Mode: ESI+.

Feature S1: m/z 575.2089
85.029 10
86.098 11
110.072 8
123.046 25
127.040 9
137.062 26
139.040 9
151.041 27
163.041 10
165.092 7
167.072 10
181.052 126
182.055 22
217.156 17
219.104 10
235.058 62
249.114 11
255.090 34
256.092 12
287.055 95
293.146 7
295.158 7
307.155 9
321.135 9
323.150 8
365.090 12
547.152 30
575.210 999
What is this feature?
The ion is C27H36NaO12+. Another ion of the same compound would help confirm this. tR 2.4 min.

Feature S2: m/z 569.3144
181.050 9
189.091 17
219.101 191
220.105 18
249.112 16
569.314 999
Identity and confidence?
[M+Na]+ of C24H50O13, probably dodecaethylene glycol, OCCOCCOCCOCCOCCOCCOCCOCCOCCOCCOCCOCCO. Another ion of the same compound would help confirm this. tR 2.4 min.
Peak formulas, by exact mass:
181.050 C9H9O4+
189.091 C12H13O2+
219.101 C13H15O3+
249.112 C14H17O4+
569.314 precursor

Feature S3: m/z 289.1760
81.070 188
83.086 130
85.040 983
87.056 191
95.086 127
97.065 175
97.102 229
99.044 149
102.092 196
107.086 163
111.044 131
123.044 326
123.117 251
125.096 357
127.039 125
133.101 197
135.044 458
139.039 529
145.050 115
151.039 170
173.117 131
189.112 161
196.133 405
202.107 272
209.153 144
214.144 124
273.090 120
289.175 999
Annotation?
Losses from the precursor: C2H5NO2 to 214.144. Small ions: 139.039 C7H7O3+, 133.101 C10H13+, 127.039 C6H7O3+, 123.117 C9H15+, 123.044 C7H7O2+, 111.044 C6H7O2+, 107.086 C8H11+, 102.092 C5H12NO+, 99.044 C5H7O2+, 97.102 C7H13+, 97.065 C6H9O+, 95.086 C7H11+, 87.056 C3H7N2O+, 85.040 C3H5N2O+, 83.086 C6H11+, 81.070 C6H9+. tR 2.4 min.

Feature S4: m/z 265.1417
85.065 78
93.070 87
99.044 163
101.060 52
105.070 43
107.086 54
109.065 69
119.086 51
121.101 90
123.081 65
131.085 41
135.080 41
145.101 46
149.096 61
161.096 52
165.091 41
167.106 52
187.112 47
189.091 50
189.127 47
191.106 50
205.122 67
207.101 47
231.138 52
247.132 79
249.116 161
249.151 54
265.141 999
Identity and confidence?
Ion formula probably C13H22NaO4+. Another ion of the same compound would help confirm this. tR 2.4 min.
Peak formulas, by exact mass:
85.065 C5H9O+
93.070 C7H9+
99.044 C5H7O2+
101.060 C5H9O2+
105.070 C8H9+
107.086 C8H11+
109.065 C7H9O+
119.086 C9H11+
131.085 C10H11+
145.101 C11H13+
149.096 C10H13O+
161.096 C11H13O+
165.091 C10H13O2+
167.106 C10H15O2+
187.112 C13H15O+
189.127 C13H17O+
191.106 C12H15O2+
205.122 C13H17O2+
265.141 precursor

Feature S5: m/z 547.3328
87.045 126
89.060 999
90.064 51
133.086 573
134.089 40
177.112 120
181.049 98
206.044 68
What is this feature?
[M+H]+ of C24H50O13, probably dodecaethylene glycol, OCCOCCOCCOCCOCCOCCOCCOCCOCCOCCOCCOCCO. Class: Organooxygen compounds. tR 2.4 min.
Peak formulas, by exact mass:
87.045 C4H7O2+
89.060 C4H9O2+ (piece *CCOCCO)
133.086 C6H13O3+ (piece *CCOCCOCCO)
177.112 C8H17O4+ (piece *CCOCCOCCOCCO)
181.049 C9H9O4+
Possible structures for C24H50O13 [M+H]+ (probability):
0.83 dodecaethylene glycol, OCCOCCOCCOCCOCCOCCOCCOCCOCCOCCOCCOCCO
0.17 not listed

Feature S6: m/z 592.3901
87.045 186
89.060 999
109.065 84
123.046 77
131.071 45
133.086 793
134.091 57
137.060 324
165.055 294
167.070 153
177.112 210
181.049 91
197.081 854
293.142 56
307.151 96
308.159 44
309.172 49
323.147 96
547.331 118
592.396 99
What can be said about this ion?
Ion formula probably C26H58NO13+. tR 2.5 min.
Peak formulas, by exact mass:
87.045 C4H7O2+
89.060 C4H9O2+
109.065 C7H9O+
133.086 C6H13O3+
137.060 C8H9O2+
165.055 C9H9O3+
167.070 C9H11O3+
177.112 C8H17O4+
181.049 C9H9O4+
197.081 C10H13O4+
547.331 C24H51O13+
592.396 precursor
Possible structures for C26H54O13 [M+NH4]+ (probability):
0.08 CCOCCOCCOCCOCCOCCOCCOCCOCCOCCOCCOCCOCCO
0.07 OCCOCCOCCOCCOCCOCCCCOCCOCCOCCOCCOCCOCCO
0.85 not listed

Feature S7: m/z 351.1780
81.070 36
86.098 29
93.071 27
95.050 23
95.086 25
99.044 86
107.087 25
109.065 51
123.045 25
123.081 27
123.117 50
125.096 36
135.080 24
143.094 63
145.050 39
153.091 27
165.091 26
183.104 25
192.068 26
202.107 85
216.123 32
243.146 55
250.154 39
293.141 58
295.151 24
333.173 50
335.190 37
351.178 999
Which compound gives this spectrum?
Small ions: 123.117 C9H15+, 109.065 C7H9O+, 99.044 C5H7O2+, 95.086 C7H11+, 95.050 C6H7O+, 81.070 C6H9+. tR 2.5 min.

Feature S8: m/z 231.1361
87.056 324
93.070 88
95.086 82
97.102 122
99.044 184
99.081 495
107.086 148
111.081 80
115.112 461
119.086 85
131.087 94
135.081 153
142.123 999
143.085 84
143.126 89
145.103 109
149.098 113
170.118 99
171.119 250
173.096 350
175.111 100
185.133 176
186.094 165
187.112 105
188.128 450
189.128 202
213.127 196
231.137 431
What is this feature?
The ion is C13H20NaO2+. Another ion of the same compound would help confirm this. tR 2.5 min.

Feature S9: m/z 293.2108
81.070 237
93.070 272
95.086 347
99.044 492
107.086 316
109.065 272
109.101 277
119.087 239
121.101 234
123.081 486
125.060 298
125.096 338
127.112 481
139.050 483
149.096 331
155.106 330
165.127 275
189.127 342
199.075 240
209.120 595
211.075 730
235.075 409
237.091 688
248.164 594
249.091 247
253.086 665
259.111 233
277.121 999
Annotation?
The ion is C18H29O3+. tR 2.5 min.
Peak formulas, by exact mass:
81.070 C6H9+
93.070 C7H9+
95.086 C7H11+
99.044 C5H7O2+
107.086 C8H11+
109.065 C7H9O+
109.101 C8H13+
125.060 C7H9O2+
127.112 C8H15O+
149.096 C10H13O+
155.106 C9H15O2+
165.127 C11H17O+
189.127 C13H17O+

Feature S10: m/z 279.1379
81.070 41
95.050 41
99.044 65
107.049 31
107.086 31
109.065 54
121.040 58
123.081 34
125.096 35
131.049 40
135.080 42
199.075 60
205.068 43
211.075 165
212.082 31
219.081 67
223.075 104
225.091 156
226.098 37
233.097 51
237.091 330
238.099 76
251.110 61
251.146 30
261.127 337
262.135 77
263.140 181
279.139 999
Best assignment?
Ion C19H19O2+, likely [M+H]+ of C19H18O2; structure open. tR 2.5 min.
Peak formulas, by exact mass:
81.070 C6H9+
95.050 C6H7O+
99.044 C5H7O2+
107.049 C7H7O+
107.086 C8H11+
109.065 C7H9O+
131.049 C9H7O+
199.075 C13H11O2+
211.075 C14H11O2+
219.081 C16H11O+
223.075 C15H11O2+
225.091 C15H13O2+
233.097 C17H13O+
237.091 C16H13O2+
238.099 C16H14O2+•
261.127 C19H17O+
262.135 C19H18O+•
279.139 precursor
Possible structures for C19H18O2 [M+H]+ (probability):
0.25 Oc1ccc2cc1-c1cc(ccc1O)CCC=CC=CC2
0.75 not listed

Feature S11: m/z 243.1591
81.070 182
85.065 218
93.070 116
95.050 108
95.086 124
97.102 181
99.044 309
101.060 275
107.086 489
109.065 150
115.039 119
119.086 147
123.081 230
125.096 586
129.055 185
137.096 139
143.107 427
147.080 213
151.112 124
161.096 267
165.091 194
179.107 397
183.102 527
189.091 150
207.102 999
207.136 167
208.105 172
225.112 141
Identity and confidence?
Ion C13H23O4+, likely [M+H]+ of C13H22O4; structure open. tR 2.5 min.
Peak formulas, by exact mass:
81.070 C6H9+
85.065 C5H9O+
93.070 C7H9+
95.050 C6H7O+
95.086 C7H11+
97.102 C7H13+
99.044 C5H7O2+
101.060 C5H9O2+
107.086 C8H11+
109.065 C7H9O+
115.039 C5H7O3+
119.086 C9H11+
129.055 C6H9O3+
137.096 C9H13O+
143.107 C8H15O2+
147.080 C10H11O+
151.112 C10H15O+
161.096 C11H13O+
165.091 C10H13O2+
179.107 C11H15O2+
183.102 C10H15O3+

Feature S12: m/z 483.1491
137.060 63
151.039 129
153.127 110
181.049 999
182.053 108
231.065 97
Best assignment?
Tentatively 4-Hydroxy-2-methoxyphenol 1-O-(6-O-syringoyl)glucoside, COc1cc(O)ccc1OC1OC(COC(=O)c2cc(OC)c(O)c(OC)c2)C(O)C(O)C1O or a related isomer (C22H26O12, [M+H]+). Class: Tannins. tR 2.5 min.
Peak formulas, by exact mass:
137.060 C8H9O2+
151.039 C8H7O3+
153.127 C10H17O+
181.049 C9H9O4+
231.065 C13H11O4+
Possible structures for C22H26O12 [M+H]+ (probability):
0.13 COc1cc(OC2OC(COC(=O)c3cc(OC)c(O)c(OC)c3)C(O)C(O)C2O)ccc1O
0.07 4-Hydroxy-2-methoxyphenol 1-O-(6-O-syringoyl)glucoside, COc1cc(O)ccc1OC1OC(COC(=O)c2cc(OC)c(O)c(OC)c2)C(O)C(O)C1O
0.80 not listed

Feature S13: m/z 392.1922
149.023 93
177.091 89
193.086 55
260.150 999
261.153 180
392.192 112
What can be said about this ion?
Likely magnesium adduct ion: MgC16H33N2O5Cl+. tR 2.5 min.

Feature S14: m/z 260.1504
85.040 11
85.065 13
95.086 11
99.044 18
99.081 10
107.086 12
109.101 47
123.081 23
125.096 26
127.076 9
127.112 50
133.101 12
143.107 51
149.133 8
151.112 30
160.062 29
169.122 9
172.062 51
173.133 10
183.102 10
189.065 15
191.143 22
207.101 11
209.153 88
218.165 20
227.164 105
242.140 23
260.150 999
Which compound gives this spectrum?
Ion formula probably C12H22NO5+. The call may need more than this one scan. tR 2.6 min.

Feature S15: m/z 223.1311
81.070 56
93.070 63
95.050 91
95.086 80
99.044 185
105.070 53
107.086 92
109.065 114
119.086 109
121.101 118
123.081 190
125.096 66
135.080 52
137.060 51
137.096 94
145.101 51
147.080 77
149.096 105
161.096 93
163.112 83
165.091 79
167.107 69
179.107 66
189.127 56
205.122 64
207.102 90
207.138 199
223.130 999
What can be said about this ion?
Small ions: 163.112 C11H15O+, 149.096 C10H13O+, 145.101 C11H13+, 137.096 C9H13O+, 119.086 C9H11+, 99.044 C5H7O2+, 95.086 C7H11+, 81.070 C6H9+. tR 2.6 min.

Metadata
Organism or sample type: Homo sapiens
MS platform: Q Exactive
Preparation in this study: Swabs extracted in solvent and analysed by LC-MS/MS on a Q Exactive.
Material: skin swab
Area: right
Dataset: MS Group 3 through 3
Accession: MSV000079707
